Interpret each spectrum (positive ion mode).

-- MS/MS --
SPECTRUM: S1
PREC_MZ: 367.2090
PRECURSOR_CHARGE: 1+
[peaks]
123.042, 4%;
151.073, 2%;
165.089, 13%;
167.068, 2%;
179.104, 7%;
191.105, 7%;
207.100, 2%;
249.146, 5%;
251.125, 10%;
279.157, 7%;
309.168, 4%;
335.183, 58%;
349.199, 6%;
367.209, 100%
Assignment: Likely formula C18H32O6 ([M+Na]+, ion C18H32NaO6+). Observed at 2.2 min.

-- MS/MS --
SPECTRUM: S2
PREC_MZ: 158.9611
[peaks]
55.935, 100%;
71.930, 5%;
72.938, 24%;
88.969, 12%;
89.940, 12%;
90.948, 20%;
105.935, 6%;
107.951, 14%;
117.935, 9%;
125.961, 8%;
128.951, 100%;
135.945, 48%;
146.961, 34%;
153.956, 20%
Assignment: Reads as inorganic or metal-containing ion. Estimated probability 0.80. Observed at 2.2 min.

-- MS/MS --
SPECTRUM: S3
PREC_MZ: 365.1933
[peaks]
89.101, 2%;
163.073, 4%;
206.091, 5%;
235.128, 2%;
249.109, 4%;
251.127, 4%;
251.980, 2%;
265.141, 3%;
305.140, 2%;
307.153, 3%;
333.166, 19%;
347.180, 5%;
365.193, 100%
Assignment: Ion formula probably C18H30NaO6+. A better scan would help confirm this. Observed at 2.2 min.

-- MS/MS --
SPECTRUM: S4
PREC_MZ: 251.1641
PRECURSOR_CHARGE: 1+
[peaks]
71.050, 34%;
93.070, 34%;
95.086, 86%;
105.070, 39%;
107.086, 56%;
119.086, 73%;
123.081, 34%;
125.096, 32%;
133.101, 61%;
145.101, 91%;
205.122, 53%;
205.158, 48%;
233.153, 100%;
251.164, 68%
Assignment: Ion formula C15H23O3+; adduct and structure open. Estimated probability 1.00. Observed at 2.4 min.
Peak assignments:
71.050 = C4H7O+
93.070 = C7H9+
95.086 = C7H11+
105.070 = C8H9+
107.086 = C8H11+
119.086 = C9H11+
123.081 = C8H11O+
125.096 = C8H13O+
133.101 = C10H13+
145.101 = C11H13+
205.158 = C14H21O+
251.164 = C15H23O3+ (precursor)

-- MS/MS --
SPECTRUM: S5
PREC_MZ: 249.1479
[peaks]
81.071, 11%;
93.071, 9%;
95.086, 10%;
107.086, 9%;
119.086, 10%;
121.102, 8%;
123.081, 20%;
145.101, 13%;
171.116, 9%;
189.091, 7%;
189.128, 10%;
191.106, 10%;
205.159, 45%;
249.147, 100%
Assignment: Candidate ion formulas, none certain: C15H21O3+, score 0.72. Assuming C15H21O3+: peaks explained: 205.159 C14H21O+, 191.106 C12H15O2+, 189.128 C13H17O+, 189.091 C12H13O2+, 171.116 C13H15+, 145.101 C11H13+, 123.081 C8H11O+, 121.102 C9H13+, 119.086 C9H11+, 107.086 C8H11+, 95.086 C7H11+, 93.071 C7H9+, 81.071 C6H9+. Losses from the precursor: CO2 to 205.159, C2H4O2 to 189.128. Observed at 2.4 min.

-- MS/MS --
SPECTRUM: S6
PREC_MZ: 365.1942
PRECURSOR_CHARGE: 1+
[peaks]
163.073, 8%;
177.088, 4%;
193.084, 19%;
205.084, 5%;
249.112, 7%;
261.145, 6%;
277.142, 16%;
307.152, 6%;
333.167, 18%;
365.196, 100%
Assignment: Likely formula C18H30O6 ([M+Na]+, ion C18H30NaO6+). A better scan would help confirm this. Estimated probability 0.82. Observed at 2.6 min.
Peak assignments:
163.073 = C8H12NaO2+
177.088 = C9H14NaO2+
193.084 = C9H14NaO3+
205.084 = C10H14NaO3+
277.142 = C14H22NaO4+
307.152 = C15H24NaO5+
333.167 = C17H26NaO5+
365.196 = C18H30NaO6+ (precursor)

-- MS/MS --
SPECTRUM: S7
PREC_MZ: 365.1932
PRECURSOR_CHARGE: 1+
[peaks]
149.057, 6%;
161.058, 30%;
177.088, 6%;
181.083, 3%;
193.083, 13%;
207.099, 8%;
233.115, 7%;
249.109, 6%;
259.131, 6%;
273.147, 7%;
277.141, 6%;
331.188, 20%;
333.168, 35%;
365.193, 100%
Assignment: Likely formula C18H30O6 ([M+Na]+, ion C18H30NaO6+). A better scan would help confirm this. Estimated probability 0.85. Observed at 2.5 min.
Peak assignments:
149.057 = C7H10NaO2+
161.058 = C8H10NaO2+
177.088 = C9H14NaO2+
193.083 = C9H14NaO3+
207.099 = C10H16NaO3+
233.115 = C12H18NaO3+
259.131 = C14H20NaO3+
273.147 = C15H22NaO3+
277.141 = C14H22NaO4+
333.168 = C17H26NaO5+
365.193 = C18H30NaO6+ (precursor)

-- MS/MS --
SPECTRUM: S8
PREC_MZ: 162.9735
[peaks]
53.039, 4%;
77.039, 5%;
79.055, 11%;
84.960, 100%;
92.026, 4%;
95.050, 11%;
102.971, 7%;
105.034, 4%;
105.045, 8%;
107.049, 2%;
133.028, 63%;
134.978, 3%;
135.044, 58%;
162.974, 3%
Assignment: Likely calcium adduct ion: CaC3H7O3S+. Estimated probability 0.60. Observed at 2.4 min.

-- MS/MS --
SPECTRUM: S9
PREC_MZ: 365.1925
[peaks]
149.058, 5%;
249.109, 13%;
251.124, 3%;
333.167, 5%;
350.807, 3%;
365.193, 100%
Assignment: Ion formula probably C18H30NaO6+. A better scan would help confirm this. Observed at 2.3 min.

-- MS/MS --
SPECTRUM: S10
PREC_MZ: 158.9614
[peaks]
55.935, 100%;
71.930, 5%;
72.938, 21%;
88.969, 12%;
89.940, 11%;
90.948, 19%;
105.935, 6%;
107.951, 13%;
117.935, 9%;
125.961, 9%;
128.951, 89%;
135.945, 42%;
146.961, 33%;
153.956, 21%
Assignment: Reads as inorganic or metal-containing ion. Estimated probability 0.80. Observed at 2.4 min.

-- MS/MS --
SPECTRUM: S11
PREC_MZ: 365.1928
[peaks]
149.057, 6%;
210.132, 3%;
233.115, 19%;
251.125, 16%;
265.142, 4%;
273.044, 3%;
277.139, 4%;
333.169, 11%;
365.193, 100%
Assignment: Likely formula C18H30O6 ([M+Na]+, ion C18H30NaO6+). A better scan would help confirm this. Estimated probability 0.86. Observed at 2.3 min.
Peak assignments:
149.057 = C7H10NaO2+
233.115 = C12H18NaO3+
251.125 = C12H20NaO4+
265.142 = C13H22NaO4+
333.169 = C17H26NaO5+
365.193 = C18H30NaO6+ (precursor)

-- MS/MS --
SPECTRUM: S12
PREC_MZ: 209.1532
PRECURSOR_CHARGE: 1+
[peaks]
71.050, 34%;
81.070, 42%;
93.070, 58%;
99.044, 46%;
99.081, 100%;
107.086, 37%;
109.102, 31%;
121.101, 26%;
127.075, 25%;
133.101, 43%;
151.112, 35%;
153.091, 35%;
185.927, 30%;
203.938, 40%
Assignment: Likely formula C13H20O2 ([M+H]+, ion C13H21O2+). Estimated probability 0.79. Observed at 2.4 min.
Peak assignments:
71.050 = C4H7O+
81.070 = C6H9+
93.070 = C7H9+
99.044 = C5H7O2+
99.081 = C6H11O+
107.086 = C8H11+
109.102 = C8H13+
121.101 = C9H13+
127.075 = C7H11O2+
133.101 = C10H13+
151.112 = C10H15O+
153.091 = C9H13O2+

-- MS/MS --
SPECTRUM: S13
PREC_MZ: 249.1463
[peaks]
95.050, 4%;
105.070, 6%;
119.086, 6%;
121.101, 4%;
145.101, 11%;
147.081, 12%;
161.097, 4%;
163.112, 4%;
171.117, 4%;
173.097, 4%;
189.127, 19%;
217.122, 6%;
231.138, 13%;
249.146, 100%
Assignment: Small ions: 121.101 C9H13+, 95.050 C6H7O+. Observed at 2.3 min.

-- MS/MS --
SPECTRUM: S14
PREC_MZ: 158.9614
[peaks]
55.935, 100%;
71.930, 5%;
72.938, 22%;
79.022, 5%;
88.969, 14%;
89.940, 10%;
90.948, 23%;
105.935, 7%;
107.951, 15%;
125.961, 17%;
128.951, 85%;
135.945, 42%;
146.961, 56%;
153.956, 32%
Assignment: Reads as inorganic or metal-containing ion. Estimated probability 0.80. Observed at 2.5 min.

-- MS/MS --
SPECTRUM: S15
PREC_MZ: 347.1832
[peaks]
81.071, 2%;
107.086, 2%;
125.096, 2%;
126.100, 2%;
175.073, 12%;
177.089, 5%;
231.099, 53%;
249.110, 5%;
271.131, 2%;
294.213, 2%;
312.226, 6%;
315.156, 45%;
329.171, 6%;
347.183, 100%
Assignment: Likely formula C18H28O5 ([M+Na]+, ion C18H28NaO5+). Estimated probability 0.88. Observed at 2.5 min.
Peak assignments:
107.086 = C8H11+
175.073 = C9H12NaO2+
177.089 = C9H14NaO2+
231.099 = C12H16NaO3+
249.110 = C12H18NaO4+
347.183 = C18H28NaO5+ (precursor)

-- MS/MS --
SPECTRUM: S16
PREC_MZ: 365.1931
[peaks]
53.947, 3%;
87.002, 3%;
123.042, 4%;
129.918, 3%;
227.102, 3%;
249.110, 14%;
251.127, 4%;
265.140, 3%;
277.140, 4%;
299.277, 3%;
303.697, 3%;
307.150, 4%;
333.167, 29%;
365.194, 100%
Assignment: Likely formula C18H30O6 ([M+Na]+, ion C18H30NaO6+). A better scan would help confirm this. Estimated probability 0.83. Observed at 2.3 min.
Peak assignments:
123.042 = C5H8NaO2+
249.110 = C12H18NaO4+
251.127 = C12H20NaO4+
333.167 = C17H26NaO5+
365.194 = C18H30NaO6+ (precursor)

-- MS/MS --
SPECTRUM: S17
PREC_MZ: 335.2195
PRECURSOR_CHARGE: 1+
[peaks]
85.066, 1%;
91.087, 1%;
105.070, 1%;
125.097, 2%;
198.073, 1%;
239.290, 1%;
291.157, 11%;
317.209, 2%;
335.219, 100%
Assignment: Ion formula probably C18H32NaO4+. Estimated probability 0.57. Observed at 2.5 min.
Peak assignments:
85.066 = C5H9O+
105.070 = C8H9+
125.097 = C8H13O+
291.157 = C15H24NaO4+
317.209 = C18H30NaO3+
335.219 = C18H32NaO4+ (precursor)

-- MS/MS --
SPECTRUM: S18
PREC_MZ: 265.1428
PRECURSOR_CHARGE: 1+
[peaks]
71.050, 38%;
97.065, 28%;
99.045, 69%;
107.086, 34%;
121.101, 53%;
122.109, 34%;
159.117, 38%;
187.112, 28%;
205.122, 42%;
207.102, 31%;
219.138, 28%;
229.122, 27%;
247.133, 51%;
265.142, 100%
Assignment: Losses from the precursor: H2O to 247.133, 2 H2O to 229.122, CH2O2 to 219.138, C2H4O2 to 205.122. Small ions: 121.101 C9H13+, 107.086 C8H11+, 99.045 C5H7O2+, 97.065 C6H9O+, 71.050 C4H7O+. Observed at 2.3 min.

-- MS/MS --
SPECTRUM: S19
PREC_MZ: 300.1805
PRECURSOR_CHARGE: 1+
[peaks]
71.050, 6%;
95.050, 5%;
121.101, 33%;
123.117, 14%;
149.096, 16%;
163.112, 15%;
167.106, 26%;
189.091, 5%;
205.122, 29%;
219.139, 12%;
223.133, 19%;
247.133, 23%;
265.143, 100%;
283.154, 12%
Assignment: Likely formula C15H22O5 ([M+NH4]+, ion C15H26NO5+). Estimated probability 0.93. Observed at 2.4 min.
Peak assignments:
71.050 = C4H7O+
95.050 = C6H7O+
121.101 = C9H13+
123.117 = C9H15+
149.096 = C10H13O+
163.112 = C11H15O+
167.106 = C10H15O2+
189.091 = C12H13O2+
205.122 = C13H17O2+
219.139 = C14H19O2+
223.133 = C13H19O3+
247.133 = C15H19O3+

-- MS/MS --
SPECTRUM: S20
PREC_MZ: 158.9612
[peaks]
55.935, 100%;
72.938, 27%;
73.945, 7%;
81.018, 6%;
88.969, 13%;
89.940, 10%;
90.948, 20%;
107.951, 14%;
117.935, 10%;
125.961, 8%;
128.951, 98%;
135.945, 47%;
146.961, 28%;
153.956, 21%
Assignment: Reads as inorganic or metal-containing ion. Estimated probability 0.80. Observed at 2.2 min.

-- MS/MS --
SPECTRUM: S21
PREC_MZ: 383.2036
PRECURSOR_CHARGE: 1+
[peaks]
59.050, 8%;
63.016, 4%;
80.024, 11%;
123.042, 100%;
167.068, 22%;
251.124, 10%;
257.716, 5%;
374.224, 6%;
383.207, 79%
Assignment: Likely formula C18H32O7 ([M+Na]+, ion C18H32NaO7+). A better scan would help confirm this. Estimated probability 0.76. Observed at 2.2 min.
Peak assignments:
59.050 = C3H7O+
123.042 = C5H8NaO2+
167.068 = C7H12NaO3+
383.207 = C18H32NaO7+ (precursor)

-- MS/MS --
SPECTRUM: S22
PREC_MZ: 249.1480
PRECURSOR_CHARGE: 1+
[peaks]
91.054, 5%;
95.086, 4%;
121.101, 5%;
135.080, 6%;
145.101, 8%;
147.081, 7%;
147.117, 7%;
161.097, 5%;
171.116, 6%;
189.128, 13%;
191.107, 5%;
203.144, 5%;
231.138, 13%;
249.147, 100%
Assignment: Losses from the precursor: H2O to 231.138, CH2O2 to 203.144, C2H4O2 to 189.128. Small ions: 147.117 C11H15+, 121.101 C9H13+, 95.086 C7H11+, 91.054 C7H7+. Commonly read as 91.054 (benzyl or tropylium), though other structures fit. Observed at 2.2 min.

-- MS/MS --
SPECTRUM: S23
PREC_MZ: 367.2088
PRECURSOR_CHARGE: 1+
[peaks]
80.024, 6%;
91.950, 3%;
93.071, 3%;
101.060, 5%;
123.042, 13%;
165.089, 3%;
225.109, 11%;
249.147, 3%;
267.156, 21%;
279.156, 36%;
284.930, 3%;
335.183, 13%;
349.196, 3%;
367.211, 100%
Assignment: Likely formula C18H32O6 ([M+Na]+, ion C18H32NaO6+). Observed at 2.4 min.

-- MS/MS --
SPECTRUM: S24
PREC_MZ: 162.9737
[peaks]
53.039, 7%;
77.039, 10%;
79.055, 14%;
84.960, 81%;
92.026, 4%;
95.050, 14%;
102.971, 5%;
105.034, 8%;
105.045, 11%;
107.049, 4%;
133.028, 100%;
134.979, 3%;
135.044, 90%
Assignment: Likely calcium adduct ion: CaC3H7O3S+. Estimated probability 0.60. Observed at 2.4 min.

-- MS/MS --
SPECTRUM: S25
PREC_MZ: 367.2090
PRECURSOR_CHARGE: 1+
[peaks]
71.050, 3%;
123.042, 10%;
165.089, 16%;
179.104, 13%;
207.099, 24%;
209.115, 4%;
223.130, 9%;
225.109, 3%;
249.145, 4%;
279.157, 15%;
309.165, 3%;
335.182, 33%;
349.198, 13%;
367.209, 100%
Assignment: Likely formula C18H32O6 ([M+Na]+, ion C18H32NaO6+). Estimated probability 0.93. Observed at 2.3 min.
Peak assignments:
71.050 = C4H7O+
123.042 = C5H8NaO2+
165.089 = C8H14NaO2+
179.104 = C9H16NaO2+
207.099 = C10H16NaO3+
209.115 = C10H18NaO3+
223.130 = C11H20NaO3+
279.157 = C14H24NaO4+
349.198 = C18H30NaO5+
367.209 = C18H32NaO6+ (precursor)

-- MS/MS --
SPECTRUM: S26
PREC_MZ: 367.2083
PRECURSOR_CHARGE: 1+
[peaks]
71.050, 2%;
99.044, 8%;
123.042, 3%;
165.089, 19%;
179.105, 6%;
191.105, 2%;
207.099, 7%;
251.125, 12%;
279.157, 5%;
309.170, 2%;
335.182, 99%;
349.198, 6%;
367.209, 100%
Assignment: Ion formula probably C18H32NaO6+. This ion alone may not settle the call. Observed at 2.3 min.

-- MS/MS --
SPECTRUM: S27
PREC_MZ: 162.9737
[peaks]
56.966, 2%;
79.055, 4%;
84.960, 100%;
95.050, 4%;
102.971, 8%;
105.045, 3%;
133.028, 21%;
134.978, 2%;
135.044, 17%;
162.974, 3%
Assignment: Likely calcium adduct ion: CaC3H7O3S+. Estimated probability 0.60. Observed at 2.5 min.

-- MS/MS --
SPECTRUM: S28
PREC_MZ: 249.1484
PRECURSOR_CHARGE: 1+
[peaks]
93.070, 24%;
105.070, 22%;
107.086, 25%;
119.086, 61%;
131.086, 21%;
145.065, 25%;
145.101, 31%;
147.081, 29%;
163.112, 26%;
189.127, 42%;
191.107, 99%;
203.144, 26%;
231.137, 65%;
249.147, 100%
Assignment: Losses from the precursor: CH2O2 to 203.144, C2H4O2 to 189.127. Small ions: 145.101 C11H13+, 131.086 C10H11+, 119.086 C9H11+, 107.086 C8H11+, 105.070 C8H9+, 93.070 C7H9+. Observed at 2.5 min.

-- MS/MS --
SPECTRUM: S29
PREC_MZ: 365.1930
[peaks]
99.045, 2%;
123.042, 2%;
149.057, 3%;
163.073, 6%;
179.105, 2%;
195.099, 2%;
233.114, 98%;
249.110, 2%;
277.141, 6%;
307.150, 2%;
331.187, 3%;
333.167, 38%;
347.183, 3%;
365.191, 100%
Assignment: Candidate ion formulas, none certain: C15H29N2O8+, score 0.12. Losses from the precursor: CH4O to 333.167. Observed at 2.4 min.

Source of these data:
Organism or sample type: Croton thorelii
Instrument: Q Exactive
Preparation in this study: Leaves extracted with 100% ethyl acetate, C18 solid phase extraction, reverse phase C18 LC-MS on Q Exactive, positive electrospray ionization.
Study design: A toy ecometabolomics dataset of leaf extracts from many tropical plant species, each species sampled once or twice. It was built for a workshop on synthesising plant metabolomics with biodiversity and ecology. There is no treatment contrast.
Sample: material: leaves; extract: ethyl acetate (100%); method: Q Exactive, reverse phase C18, ESI positive
Dataset: sdiv ecometabolomics toydataset
Repository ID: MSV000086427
